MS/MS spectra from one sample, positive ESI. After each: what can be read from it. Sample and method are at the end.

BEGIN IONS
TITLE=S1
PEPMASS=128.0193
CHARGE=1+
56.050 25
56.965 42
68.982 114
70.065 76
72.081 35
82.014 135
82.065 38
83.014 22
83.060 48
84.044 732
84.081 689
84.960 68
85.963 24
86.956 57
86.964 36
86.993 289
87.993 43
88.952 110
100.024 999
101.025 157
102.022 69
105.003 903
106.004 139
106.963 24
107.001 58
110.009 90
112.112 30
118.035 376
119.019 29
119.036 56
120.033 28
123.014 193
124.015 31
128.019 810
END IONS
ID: Probably not a sample metabolite as such: magnesium adduct ion, MgC3H6NO3+. RT 0.4 min.

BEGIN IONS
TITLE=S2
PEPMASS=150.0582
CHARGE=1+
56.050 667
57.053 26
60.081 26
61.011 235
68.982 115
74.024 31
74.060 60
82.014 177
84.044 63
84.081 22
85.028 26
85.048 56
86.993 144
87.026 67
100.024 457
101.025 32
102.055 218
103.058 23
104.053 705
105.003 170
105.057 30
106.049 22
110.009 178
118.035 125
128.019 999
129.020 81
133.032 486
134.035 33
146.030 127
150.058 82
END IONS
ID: Methionine, CSCCC(N)C(=O)O; C5H11NO2S, [M+H]+. No standard was run. RT 0.4 min.

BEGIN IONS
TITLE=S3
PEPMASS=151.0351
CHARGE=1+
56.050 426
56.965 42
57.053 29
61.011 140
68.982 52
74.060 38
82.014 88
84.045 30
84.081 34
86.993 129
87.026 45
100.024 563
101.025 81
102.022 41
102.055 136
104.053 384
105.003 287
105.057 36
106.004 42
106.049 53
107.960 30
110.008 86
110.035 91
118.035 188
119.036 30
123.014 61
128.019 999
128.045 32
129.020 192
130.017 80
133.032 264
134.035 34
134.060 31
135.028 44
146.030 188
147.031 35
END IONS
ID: Probably not a sample metabolite as such: magnesium adduct ion, MgC5H7N2O2+. This scan alone may not settle the call. RT 0.5 min.

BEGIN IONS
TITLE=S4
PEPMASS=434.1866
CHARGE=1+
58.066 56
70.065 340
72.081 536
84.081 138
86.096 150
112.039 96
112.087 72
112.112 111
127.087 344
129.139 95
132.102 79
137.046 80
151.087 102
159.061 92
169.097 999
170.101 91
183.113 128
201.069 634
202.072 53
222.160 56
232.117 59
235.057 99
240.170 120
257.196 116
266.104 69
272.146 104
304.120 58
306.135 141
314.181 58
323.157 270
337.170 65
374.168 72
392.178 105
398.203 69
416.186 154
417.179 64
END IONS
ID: Likely formula C17H31N5O4S2 ([M+H]+, ion C17H32N5O4S2+). Likely class: Carboxylic acids and derivatives. RT 0.5 min.
Peak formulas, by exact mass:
- 392.178 C15H30N5O3S2+ loss of C2H2O
- 374.168 C15H28N5O2S2+ loss of C2H4O2
- 323.157 C12H27N4O2S2+
- 272.146 C11H20N4O4+•
- 266.104 C14H20NS2+
- 257.196 C12H25N4O2+
- 240.170 C12H22N3O2+
- 222.160 C12H20N3O+
- 183.113 C9H15N2O2+
- 169.097 C8H13N2O2+
- 151.087 C8H11N2O+
- 132.102 C6H14NO2+
- 129.139 C7H17N2+
- 127.087 C6H11N2O+
- 112.112 C7H14N+
- 112.087 C5H10N3+
- 112.039 C5H6NO2+
- 86.096 C5H12N+
- 84.081 C5H10N+
- 72.081 C4H10N+
- 70.065 C4H8N+
- 58.066 C3H8N+

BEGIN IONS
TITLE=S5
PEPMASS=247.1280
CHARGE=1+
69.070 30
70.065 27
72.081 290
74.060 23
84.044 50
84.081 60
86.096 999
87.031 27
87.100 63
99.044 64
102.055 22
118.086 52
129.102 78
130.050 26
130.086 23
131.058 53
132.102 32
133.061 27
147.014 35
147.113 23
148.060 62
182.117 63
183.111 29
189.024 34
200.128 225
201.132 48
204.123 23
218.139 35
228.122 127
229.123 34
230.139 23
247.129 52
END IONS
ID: [M+H]+ of C10H18N2O5; a weak lead is aspartylleucine, CC(C)CC(NC(=O)C(N)CC(=O)O)C(=O)O or something close to it. RT 0.4 min.
Peak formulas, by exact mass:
- 247.129 C10H19N2O5+ precursor
- 148.060 C5H10NO4+ loss of C5H9NO
- 129.102 C6H13N2O+
- 118.086 C5H12NO2+
- 99.044 C5H7O2+
- 86.096 C5H12N+
- 84.081 C5H10N+
- 84.044 C4H6NO+
- 72.081 C4H10N+

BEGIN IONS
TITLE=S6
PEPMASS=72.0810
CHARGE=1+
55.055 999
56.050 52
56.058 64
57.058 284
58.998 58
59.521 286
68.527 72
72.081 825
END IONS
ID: Ion formula probably C4H10N+. Possibly formed in the source. RT 0.3 min.
Peak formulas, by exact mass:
- 72.081 C4H10N+ precursor
- 56.050 C3H6N+ loss of CH4
- 55.055 C4H7+ loss of NH3

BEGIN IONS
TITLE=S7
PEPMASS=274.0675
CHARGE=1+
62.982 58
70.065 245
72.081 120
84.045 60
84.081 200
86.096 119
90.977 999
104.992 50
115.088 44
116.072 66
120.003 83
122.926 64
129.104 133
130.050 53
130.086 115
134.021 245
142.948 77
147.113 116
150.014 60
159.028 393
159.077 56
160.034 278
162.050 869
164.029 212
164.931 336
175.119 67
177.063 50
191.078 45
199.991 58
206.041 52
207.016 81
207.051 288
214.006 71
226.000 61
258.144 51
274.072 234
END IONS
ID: By mass alone: 130.050 C5H8NO3+, 86.096 C5H12N+, 84.081 C5H10N+, 84.045 C4H6NO+, 72.081 C4H10N+, 70.065 C4H8N+. Commonly read as 84.081 (lysine or pipecolate immonium), 70.065 (proline immonium), though other structures fit. Formula: undetermined. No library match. RT 0.3 min.

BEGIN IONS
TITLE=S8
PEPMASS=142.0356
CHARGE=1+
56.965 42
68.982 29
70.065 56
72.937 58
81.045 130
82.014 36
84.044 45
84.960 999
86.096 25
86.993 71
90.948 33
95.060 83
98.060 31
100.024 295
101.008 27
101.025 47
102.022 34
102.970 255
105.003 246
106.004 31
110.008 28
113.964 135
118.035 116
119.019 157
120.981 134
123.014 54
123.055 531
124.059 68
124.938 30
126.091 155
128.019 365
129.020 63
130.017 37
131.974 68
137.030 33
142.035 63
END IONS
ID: Neutral losses: C2H2O to 100.024. By mass alone: 81.045 C4H5N2+. Formula: undetermined. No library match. RT 0.4 min.

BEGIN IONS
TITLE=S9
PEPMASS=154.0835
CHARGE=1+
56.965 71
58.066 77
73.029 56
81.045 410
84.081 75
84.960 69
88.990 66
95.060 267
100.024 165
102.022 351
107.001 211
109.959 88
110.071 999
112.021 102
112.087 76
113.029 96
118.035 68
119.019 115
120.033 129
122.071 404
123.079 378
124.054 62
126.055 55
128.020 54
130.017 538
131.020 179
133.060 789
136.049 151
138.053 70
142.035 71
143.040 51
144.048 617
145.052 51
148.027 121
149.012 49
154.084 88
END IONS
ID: Ion formula probably C6H13NNaO2+. The call may need more than this one scan. Some main peaks are unassigned, so the spectrum may be mixed. RT 0.4 min.

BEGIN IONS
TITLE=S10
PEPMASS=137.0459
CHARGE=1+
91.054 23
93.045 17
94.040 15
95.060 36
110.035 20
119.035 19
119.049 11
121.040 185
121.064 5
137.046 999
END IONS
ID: Likely formula C5H4N4O ([M+H]+, ion C5H5N4O+). RT 0.4 min.

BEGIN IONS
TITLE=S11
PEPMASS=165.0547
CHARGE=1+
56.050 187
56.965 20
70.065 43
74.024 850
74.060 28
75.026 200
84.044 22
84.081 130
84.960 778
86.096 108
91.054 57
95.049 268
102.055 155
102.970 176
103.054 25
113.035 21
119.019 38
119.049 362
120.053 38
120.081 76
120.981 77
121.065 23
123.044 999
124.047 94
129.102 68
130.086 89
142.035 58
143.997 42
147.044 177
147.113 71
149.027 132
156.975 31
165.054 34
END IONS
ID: Neutral losses: H2O to 147.044, C2H2O to 123.044, CH2O2 to 119.049. By mass alone: 102.055 C4H8NO2+, 91.054 C7H7+, 86.096 C5H12N+, 56.050 C3H6N+. Formula: undetermined. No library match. RT 0.4 min.

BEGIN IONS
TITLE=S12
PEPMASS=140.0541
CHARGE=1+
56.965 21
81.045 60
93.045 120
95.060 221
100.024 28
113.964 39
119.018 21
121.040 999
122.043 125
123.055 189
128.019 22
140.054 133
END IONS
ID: Tentatively Urocanic acid, O=C(O)C=Cc1cnc[nH]1 (C6H6N2O2, [M+H]+). The selected precursor is its M+1 isotope peak. RT 0.4 min.

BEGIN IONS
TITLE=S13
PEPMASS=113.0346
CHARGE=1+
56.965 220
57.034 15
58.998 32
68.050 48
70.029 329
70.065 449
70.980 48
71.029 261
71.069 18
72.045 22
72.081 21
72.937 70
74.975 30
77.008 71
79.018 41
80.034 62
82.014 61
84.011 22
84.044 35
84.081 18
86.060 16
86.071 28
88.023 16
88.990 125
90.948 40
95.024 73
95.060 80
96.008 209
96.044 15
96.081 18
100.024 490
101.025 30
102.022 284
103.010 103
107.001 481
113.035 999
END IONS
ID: Likely formula C4H4N2O2 ([M+H]+, ion C4H5N2O2+). Some main peaks are unassigned, so the spectrum may be mixed. RT 0.4 min.

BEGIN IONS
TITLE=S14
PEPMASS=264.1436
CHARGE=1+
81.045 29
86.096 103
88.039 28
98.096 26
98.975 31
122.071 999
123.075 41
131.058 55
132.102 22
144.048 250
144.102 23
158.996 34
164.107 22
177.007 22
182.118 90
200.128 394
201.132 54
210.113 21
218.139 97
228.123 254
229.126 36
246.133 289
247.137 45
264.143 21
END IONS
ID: Ion formula probably C11H22NO6+. RT 0.4 min.

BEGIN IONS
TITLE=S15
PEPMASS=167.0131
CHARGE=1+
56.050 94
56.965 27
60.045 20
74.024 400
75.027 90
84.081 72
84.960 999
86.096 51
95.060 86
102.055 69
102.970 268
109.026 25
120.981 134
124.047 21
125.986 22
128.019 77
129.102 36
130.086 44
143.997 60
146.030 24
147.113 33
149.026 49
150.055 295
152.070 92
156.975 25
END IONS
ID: Probably not a sample metabolite as such: calcium adduct ion, CaC5H7N2O2+. This scan alone may not settle the call. RT 0.4 min.

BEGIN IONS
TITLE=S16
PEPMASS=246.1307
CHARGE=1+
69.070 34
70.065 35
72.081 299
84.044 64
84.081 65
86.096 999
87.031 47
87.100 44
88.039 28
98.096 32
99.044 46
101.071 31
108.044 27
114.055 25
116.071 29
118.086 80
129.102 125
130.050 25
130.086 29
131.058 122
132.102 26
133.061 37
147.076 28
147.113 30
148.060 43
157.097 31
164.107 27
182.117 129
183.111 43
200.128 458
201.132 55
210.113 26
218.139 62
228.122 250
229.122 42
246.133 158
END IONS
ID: By mass alone: 118.086 C5H12NO2+, 86.096 C5H12N+, 84.081 C5H10N+, 72.081 C4H10N+. Commonly read as 86.096 (leucine or isoleucine immonium), though other structures fit. Formula: undetermined. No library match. RT 0.5 min.

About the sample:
Source: Mus musculus
Instrument: Q-Exactive
Preparation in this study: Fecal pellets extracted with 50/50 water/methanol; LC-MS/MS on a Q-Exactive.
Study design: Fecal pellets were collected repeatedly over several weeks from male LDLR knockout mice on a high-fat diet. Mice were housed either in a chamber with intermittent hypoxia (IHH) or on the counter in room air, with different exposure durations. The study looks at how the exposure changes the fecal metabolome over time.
Genotype: LDLR knockout
Setting: In chamber
Extract: 50/50 water/methanol
Medium: high-fat diet
Cage: 5
Material: feces
Time: collection 6
Dose: 6 weeks
Latitude and longitude as deposited: 32.84 N, 117.26 W
Treatment: intermittent hypoxia (IHH)
Project: Mouse Fecal Metabolites
Repository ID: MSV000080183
